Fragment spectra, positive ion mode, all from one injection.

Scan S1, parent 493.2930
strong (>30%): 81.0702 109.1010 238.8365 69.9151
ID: Tentatively the lipid LPG O-18:3 (C24H45O8P, [M+H]+). Estimated probability 0.53. RT 7.1 min.
Peaks: 109.1010: C8H13+; 81.0702: C6H9+

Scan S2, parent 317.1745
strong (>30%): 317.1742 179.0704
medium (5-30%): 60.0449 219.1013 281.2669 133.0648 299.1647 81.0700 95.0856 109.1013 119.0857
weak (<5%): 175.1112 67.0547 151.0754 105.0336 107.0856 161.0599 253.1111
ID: Likely formula C19H24O4 ([M+H]+, ion C19H25O4+). Estimated probability 0.81. RT 4.5 min.
Peaks: 317.1742: C19H25O4+ precursor; 299.1647: C19H23O3+ (loss of H2O); 219.1013: C13H15O3+ (loss of C6H10O); 179.0704: C10H11O3+; 175.1112: C12H15O+; 161.0599: C10H9O2+; 151.0754: C9H11O2+; 133.0648: C9H9O+; 119.0857: C9H11+; 109.1013: C8H13+; 107.0856: C8H11+; 105.0336: C7H5O+; 95.0856: C7H11+; 81.0700: C6H9+; 67.0547: C5H7+

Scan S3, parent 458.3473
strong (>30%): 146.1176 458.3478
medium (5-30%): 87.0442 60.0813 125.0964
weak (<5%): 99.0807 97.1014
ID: Tentative formulas, best first: C25H48NO6+, score 0.84. Under C25H48NO6+: main product ions: 146.1176 C7H16NO2+, 125.0964 C8H13O+, 99.0807 C6H11O+, 97.1014 C7H13+, 87.0442 C4H7O2+, 60.0813 C3H10N+. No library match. RT 3.6 min.

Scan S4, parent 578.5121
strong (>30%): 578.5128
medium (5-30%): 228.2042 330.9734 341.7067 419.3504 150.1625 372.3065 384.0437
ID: The ion is C34H69NNaO4+. Another ion of the same compound would help confirm this. RT 8.0 min.

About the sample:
Sample origin: Homo sapiens
Instrument: Q Exactive
Clinical group: Staphylococcus aureus device infection
Extract: ethanol-water (9:1)
Material: feces swab
Time: day 31
Treatment: bacteriophage therapy with antibiotics
Method: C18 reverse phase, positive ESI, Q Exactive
Dataset: Bacteriophage
